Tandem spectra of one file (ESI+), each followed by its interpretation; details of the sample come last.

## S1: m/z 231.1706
86.0966=100 "C5H12N+ (C6H11NO3 lost)"
72.0811=18 "C4H10N+ (C7H13NO3 lost)"
118.0863=4 "C5H12NO2+ (C6H11NO lost)"
70.0656=4 "C4H8N+ (C7H15NO3 lost)"
215.1187=3
185.1649=3
87.1001=2
153.0667=2
208.9552=2
219.8191=2
114.0915=2
97.0651=2
86.0603=2
85.0284=2
100.0760=2
106.0652=2
147.0778=2
185.1074=2
73.0845=2
Result: Tentatively H-Ile-Val-OH, CCC(C)C(N)C(=O)NC(C(=O)O)C(C)C or a related isomer (C11H22N2O3, [M+H]+). Elutes at 53 s.
Possible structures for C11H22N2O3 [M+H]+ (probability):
  H-Ile-Val-OH, CCC(C)C(N)C(=O)NC(C(=O)O)C(C)C 0.51
  Leucylvaline, CC(C)CC(N)C(=O)NC(C(=O)O)C(C)C 0.06
  something else 0.43

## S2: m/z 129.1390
129.1390=100 "C7H17N2+ precursor"
70.0655=27 "C4H8N+ (C3H9N lost)"
112.1123=21 "C7H14N+ (NH3 lost)"
85.0649=12
81.0701=10
98.0601=10
88.9527=10
71.0495=7
72.0812=6 "C4H10N+ (C3H7N lost)"
97.0078=6
84.0447=6
69.0702=6 "C5H9+ (C2H8N2 lost)"
55.0548=5 "C4H7+ (C3H10N2 lost)"
112.0759=4
84.0809=4 "C5H10N+ (C2H7N lost)"
83.0855=3 "C6H11+ (CH6N2 lost)"
86.0967=3 "C5H12N+ (C2H5N lost)"
88.0759=3
120.0240=2
101.0249=2
83.0150=2
73.0765=2 "C3H9N2+ (C4H8 lost)"
78.9971=2
Result: Ion C7H17N2+, likely [M+H]+ of C7H16N2; structure open. Elutes at 54 s.

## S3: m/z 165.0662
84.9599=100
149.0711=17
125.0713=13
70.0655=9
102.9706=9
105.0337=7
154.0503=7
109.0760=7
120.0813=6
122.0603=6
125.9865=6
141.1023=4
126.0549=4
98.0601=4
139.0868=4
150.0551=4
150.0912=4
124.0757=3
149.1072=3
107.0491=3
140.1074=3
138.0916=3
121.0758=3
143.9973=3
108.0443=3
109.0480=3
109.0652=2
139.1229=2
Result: Composition C8H9N2O2+; not identified further. A better scan would help confirm this. Much of the strong signal is not assigned to this ion. Elutes at 55 s.

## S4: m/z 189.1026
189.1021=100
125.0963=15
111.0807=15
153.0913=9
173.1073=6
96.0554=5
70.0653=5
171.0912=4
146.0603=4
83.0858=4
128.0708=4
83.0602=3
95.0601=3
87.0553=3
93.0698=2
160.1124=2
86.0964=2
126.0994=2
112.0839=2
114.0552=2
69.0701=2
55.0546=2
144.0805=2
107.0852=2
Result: Composition C11H13N2O+; not identified further. Elutes at 55 s.

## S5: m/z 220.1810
109.0763=100 "C6H9N2+ (C7H13N lost)"
193.1705=58 "C12H21N2+ (HCN lost)"
220.1805=28 "C13H22N3+ precursor"
203.1182=21
203.0814=8
70.0655=7 "C4H8N+ (C9H14N2 lost)"
84.0810=7 "C5H10N+ (C8H12N2 lost)"
194.1294=6
110.0967=6 "C7H12N+ (C6H10N2 lost)"
123.0917=5 "C7H11N2+ (C6H11N lost)"
111.0922=5 "C6H11N2+ (C7H11N lost)"
124.1125=5 "C8H14N+ (C5H8N2 lost)"
129.1024=5
202.0989=4
97.0649=4
131.1182=4
175.0870=4
90.9767=3
186.0900=3
194.1743=3
124.0399=3
110.0797=3
115.0755=3
189.1023=3
161.1078=2
100.0760=2
86.0970=2
151.0506=2
Result: Best ion formula, uncertain: C13H22N3+. Elutes at 55 s.

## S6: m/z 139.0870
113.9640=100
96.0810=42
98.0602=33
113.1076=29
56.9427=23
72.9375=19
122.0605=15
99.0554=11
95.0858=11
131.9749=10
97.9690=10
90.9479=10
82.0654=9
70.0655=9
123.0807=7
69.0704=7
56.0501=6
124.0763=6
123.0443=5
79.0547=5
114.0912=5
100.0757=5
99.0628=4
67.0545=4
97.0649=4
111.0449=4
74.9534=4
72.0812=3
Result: Best ion formula, uncertain: C7H11N2O+. Much of the strong signal is not assigned to this ion. Elutes at 56 s.

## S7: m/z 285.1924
70.0655=100 "C4H8N+"
183.1497=89 "C10H19N2O+ (C3H6N2O2 lost)"
86.0968=19 "C5H12N+ (C8H13N3O3 lost)"
115.0869=14 "C5H11N2O+ (C8H14N2O2 lost)"
211.1444=13 "C11H19N2O2+ (C2H6N2O lost)"
143.1186=12 "C7H15N2O+ (C6H10N2O2 lost)"
166.0867=11 "C9H12NO2+ (C4H13N3O lost)"
72.0811=10 "C4H10N+"
173.0921=9 "C7H13N2O3+ (C6H12N2 lost)"
98.0603=9 "C5H8NO+ (C8H17N3O2 lost)"
183.1142=8 "C9H15N2O2+ (C4H10N2O lost)"
129.1024=8 "C6H13N2O+ (C7H12N2O2 lost)"
163.0753=7 "C10H11O2+ (C3H14N4O lost)"
141.1020=7 "C7H13N2O+ (C6H12N2O2 lost)"
188.1399=6 "C8H18N3O2+ (C5H7NO lost)"
184.1531=6
140.0710=6 "C7H10NO2+ (C6H15N3O lost)"
86.0601=5 "C4H8NO+ (C9H17N3O2 lost)"
196.1006=4
105.0332=4 "C7H5O+ (C6H20N4O2 lost)"
127.0865=4
84.0809=4
163.1766=4
227.1403=4
128.0715=4
148.0823=4
195.1131=3
Result: Tentatively Melanocyte-inhibiting factor, CC(C)CC(NC(=O)C1CCCN1)C(=O)NCC(N)=O or a related isomer (C13H24N4O3, [M+H]+). Elutes at 56 s.
Possible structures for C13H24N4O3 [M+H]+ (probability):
  Melanocyte-inhibiting factor, CC(C)CC(NC(=O)C1CCCN1)C(=O)NCC(N)=O 0.21
  something else 0.79

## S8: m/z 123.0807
123.0807=100 "C8H11O+ precursor"
95.0604=7
67.0546=5 "C5H7+ (C3H4O lost)"
81.0452=4
79.0546=4 "C6H7+ (C2H4O lost)"
95.0855=3 "C7H11+ (CO lost)"
105.0699=2 "C8H9+ (H2O lost)"
102.8998=2
53.0394=2 "C4H5+ (C4H6O lost)"
95.0492=2 "C6H7O+ (C2H4 lost)"
56.0843=1
Result: Ion C8H11O+, likely [M+H]+ of C8H10O; structure open. Elutes at 57 s.

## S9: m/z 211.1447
149.0600=100
105.0337=58 "C7H5O+ (C4H14N2O lost)"
193.0978=48
211.1442=48 "C11H19N2O2+ precursor"
70.0656=39 "C4H8N+ (C7H11NO2 lost)"
165.1025=28 "C9H13N2O+ (C2H6O lost)"
166.0980=23
167.1182=18 "C9H15N2O+ (C2H4O lost)"
193.1343=17 "C11H17N2O+ (H2O lost)"
84.0810=15 "C5H10N+ (C6H9NO2 lost)"
166.0861=15 "C9H12NO2+ (C2H7N lost)"
72.0811=13 "C4H10N+ (C7H9NO2 lost)"
141.1024=13 "C7H13N2O+ (C4H6O lost)"
179.0817=12
151.0870=12 "C8H11N2O+ (C3H8O lost)"
86.0601=10 "C4H8NO+ (C7H11NO lost)"
100.0760=10 "C5H10NO+ (C6H9NO lost)"
150.0921=10 "C9H12NO+ (C2H7NO lost)"
194.0818=9
179.1178=9 "C10H15N2O+ (CH4O lost)"
167.0815=8 "C8H11N2O2+ (C3H8 lost)"
139.0503=8 "C6H7N2O2+ (C5H12 lost)"
194.0997=7
114.0552=7 "C5H8NO2+ (C6H11N lost)"
165.0653=7
137.0715=7 "C7H9N2O+ (C4H10O lost)"
162.0912=7 "C10H12NO+ (CH7NO lost)"
111.0919=6 "C6H11N2+ (C5H8O2 lost)"
Result: Composition C11H19N2O2+; not identified further. Elutes at 58 s.

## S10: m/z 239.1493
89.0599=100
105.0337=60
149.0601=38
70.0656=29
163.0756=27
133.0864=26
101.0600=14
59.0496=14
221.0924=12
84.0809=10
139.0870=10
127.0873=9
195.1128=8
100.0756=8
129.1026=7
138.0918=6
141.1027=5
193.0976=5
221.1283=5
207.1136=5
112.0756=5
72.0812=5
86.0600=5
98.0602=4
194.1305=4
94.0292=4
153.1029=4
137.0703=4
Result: Fragments with one fitting formula: 141.1027 C7H13N2O+, 139.0870 C7H11N2O+, 138.0918 C8H12NO+, 133.0864 C6H13O3+, 129.1026 C6H13N2O+, 127.0873 C6H11N2O+, 100.0756 C5H10NO+, 89.0599 C4H9O2+, 84.0809 C5H10N+, 70.0656 C4H8N+, 59.0496 C3H7O+. Often a marker: 133.0864 (polyethylene glycol unit), 89.0599 (polyethylene glycol unit), 70.0656 (proline immonium); isomers are possible. Formula: undetermined. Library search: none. Elutes at 60 s.

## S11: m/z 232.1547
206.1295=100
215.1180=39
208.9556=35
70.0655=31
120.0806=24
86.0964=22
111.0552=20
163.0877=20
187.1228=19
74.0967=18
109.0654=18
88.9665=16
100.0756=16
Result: Precursor loses C6H10O4 to 86.0964. Fragments with one fitting formula: 100.0756 C5H10NO+, 86.0964 C5H12N+, 74.0967 C4H12N+, 70.0655 C4H8N+. Often a marker: 86.0964 (leucine or isoleucine immonium), 70.0655 (proline immonium); isomers are possible. Formula: undetermined. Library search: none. Elutes at 60 s.

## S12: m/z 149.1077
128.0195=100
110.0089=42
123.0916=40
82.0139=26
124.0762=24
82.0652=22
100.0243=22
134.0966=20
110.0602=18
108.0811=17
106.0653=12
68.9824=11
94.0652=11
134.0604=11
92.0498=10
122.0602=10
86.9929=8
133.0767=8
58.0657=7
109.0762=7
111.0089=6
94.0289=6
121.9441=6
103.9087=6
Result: Composition C9H13N2+; not identified further. A better scan would help confirm this. Much of the strong signal is not assigned to this ion. Elutes at 61 s.

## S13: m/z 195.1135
179.1181=100
179.0820=73 "C9H11N2O2+ (CH4 lost)"
151.0869=73 "C8H11N2O+ (C2H4O lost)"
70.0655=67 "C4H8N+ (C6H7NO2 lost)"
137.0709=34 "C7H9N2O+ (C3H6O lost)"
94.0291=30 "C5H4NO+ (C5H11NO lost)"
125.0714=28 "C6H9N2O+ (C4H6O lost)"
152.0708=27 "C8H10NO2+ (C2H5N lost)"
137.1077=20 "C8H13N2+ (C2H2O2 lost)"
138.0915=18 "C8H12NO+ (C2H3NO lost)"
112.0760=17 "C6H10NO+ (C4H5NO lost)"
124.0761=14 "C7H10NO+ (C3H5NO lost)"
127.0870=14 "C6H11N2O+ (C4H4O lost)"
155.1184=13
139.0869=13 "C7H11N2O+ (C3H4O lost)"
153.0656=13 "C7H9N2O2+ (C3H6 lost)"
134.0967=13 "C9H12N+ (CH3NO2 lost)"
98.0605=13 "C5H8NO+ (C5H7NO lost)"
180.1020=13
110.0602=12 "C6H8NO+ (C4H7NO lost)"
138.0552=10 "C7H8NO2+ (C3H7N lost)"
123.0810=10 "C8H11O+ (C2H4N2O lost)"
139.0764=10 "C8H11O2+ (C2H4N2 lost)"
68.0499=10 "C4H6N+ (C6H9NO2 lost)"
180.1203=10
152.1074=9 "C9H14NO+ (HNCO lost)"
151.1235=9 "C9H15N2+ (CO2 lost)"
169.1333=9
Result: Ion C10H15N2O2+, likely [M+H]+ of C10H14N2O2; structure open. A better scan would help confirm this. Elutes at 61 s.

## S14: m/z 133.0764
94.0653=100 "C6H8N+ (C2HN lost)"
118.0652=78
81.0450=54 "C4H5N2+ (C4H4 lost)"
73.0288=33
91.0542=26 "C7H7+ (CH2N2 lost)"
108.0808=23
67.0547=16 "C5H7+ (C3H2N2 lost)"
90.9475=15
128.9226=14
99.8908=14
59.0496=12
Result: Best ion formula, uncertain: C8H9N2+. Elutes at 62 s.

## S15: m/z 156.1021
98.0602=100 "C5H8NO+ (C3H6O lost)"
106.9922=33
125.0031=33
70.0655=21 "C4H8N+ (C4H6O2 lost)"
128.9512=21
86.0966=14 "C5H12N+ (C3H2O2 lost)"
83.0495=14 "C5H7O+ (C3H7NO lost)"
140.1073=12
97.0078=10
112.0758=10 "C6H10NO+ (C2H4O lost)"
97.0650=10 "C6H9O+ (C2H5NO lost)"
114.0915=10 "C6H12NO+ (C2H2O lost)"
55.9349=9
99.0441=9 "C5H7O2+ (C3H7N lost)"
135.9460=9
126.0555=8 "C6H8NO2+ (C2H6 lost)"
140.0171=8
99.0808=7 "C6H11O+ (C2H3NO lost)"
140.0713=7 "C7H10NO2+ (CH4 lost)"
113.0598=6 "C6H9O2+ (C2H5N lost)"
146.9619=6
72.0812=5 "C4H10N+ (C4H4O2 lost)"
153.9566=5
78.9972=5
125.0711=5
98.0966=4 "C6H12N+ (C2H2O2 lost)"
116.1071=4
72.9372=4
Result: Ion C8H14NO2+, likely [M+H]+ of C8H13NO2; structure open. Elutes at 64 s.

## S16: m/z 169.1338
70.0655=100 "C4H8N+ (C5H9NO lost)"
109.0651=42 "C7H9O+ (C2H8N2 lost)"
169.1338=37 "C9H17N2O+ precursor"
81.0702=17 "C6H9+ (C3H8N2O lost)"
124.0763=16 "C7H10NO+ (C2H7N lost)"
123.0809=16 "C8H11O+ (CH6N2 lost)"
127.0868=15 "C6H11N2O+ (C3H6 lost)"
111.0443=13
141.1025=11 "C7H13N2O+ (C2H4 lost)"
127.0757=10
152.0715=7
137.0716=6
86.0967=5 "C5H12N+ (C4H5NO lost)"
150.0916=5
100.0757=5 "C5H10NO+ (C4H7N lost)"
151.0864=4
151.0752=4
123.0885=3
64.0246=2
69.0338=2
80.0729=2
73.8942=2
Result: Ion C9H17N2O+, likely [M+H]+ of C9H16N2O; structure open. Elutes at 64 s.

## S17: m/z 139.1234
139.1235=100 "C8H15N2+ precursor"
80.0498=11 "C5H6N+ (C3H9N lost)"
112.0762=10
96.0808=6 "C6H10N+ (C2H5N lost)"
98.0603=4
111.9685=4
97.0764=3 "C5H9N2+ (C3H6 lost)"
94.0651=3 "C6H8N+ (C2H7N lost)"
111.0922=3 "C6H11N2+ (C2H4 lost)"
122.0603=3
81.0336=3
70.0654=3 "C4H8N+ (C4H7N lost)"
83.0608=2 "C4H7N2+ (C4H8 lost)"
97.0644=2
69.0451=2 "C3H5N2+ (C5H10 lost)"
Result: Best ion formula, uncertain: C8H15N2+. Elutes at 65 s.

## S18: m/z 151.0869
94.0289=100 "C5H4NO+ (C3H7N lost)"
111.0805=18 "C7H11O+ (CN2 lost)"
93.0698=15 "C7H9+ (CH2N2O lost)"
136.0758=12
130.0168=12
70.0654=11 "C4H8N+ (C4H3NO lost)"
56.0500=11 "C3H6N+ (C5H5NO lost)"
124.0758=11 "C7H10NO+ (HCN lost)"
108.0808=10 "C7H10N+ (HNCO lost)"
125.0710=10 "C6H9N2O+ (C2H2 lost)"
126.0917=9
125.1076=9
111.0553=8 "C5H7N2O+ (C3H4 lost)"
83.0494=8 "C5H7O+ (C3H4N2 lost)"
84.0807=8 "C5H10N+ (C3HNO lost)"
112.0758=8 "C6H10NO+ (C2HN lost)"
136.0864=8
94.0652=8 "C6H8N+ (C2H3NO lost)"
59.0734=7
96.0809=7 "C6H10N+ (C2HNO lost)"
95.0495=7 "C6H7O+ (C2H4N2 lost)"
122.0604=6 "C7H8NO+ (CH3N lost)"
58.0658=6 "C3H8N+ (C5H3NO lost)"
111.0916=6
100.0754=5
102.0221=5
134.0603=4 "C8H8NO+ (NH3 lost)"
97.0757=4 "C5H9N2+ (C3H2O lost)"
Result: Ion C8H11N2O+, likely [M+H]+ of C8H10N2O; structure open. Elutes at 66 s.

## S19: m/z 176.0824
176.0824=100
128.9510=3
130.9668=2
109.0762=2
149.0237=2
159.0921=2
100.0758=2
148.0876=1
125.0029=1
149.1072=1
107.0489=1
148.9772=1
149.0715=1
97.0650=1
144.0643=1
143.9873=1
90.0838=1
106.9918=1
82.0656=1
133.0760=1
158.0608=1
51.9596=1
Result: Best ion formula, uncertain: C9H10N3O+. A better scan would help confirm this. Elutes at 66 s.

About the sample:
Species: Homo sapiens
Mass spectrometer: Q Exactive
Material: tooth crown (enamel and dentin)
Method: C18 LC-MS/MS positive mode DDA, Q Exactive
Treatment: hydrogen peroxide bleaching
Project: phase 3 300 human teeth samples
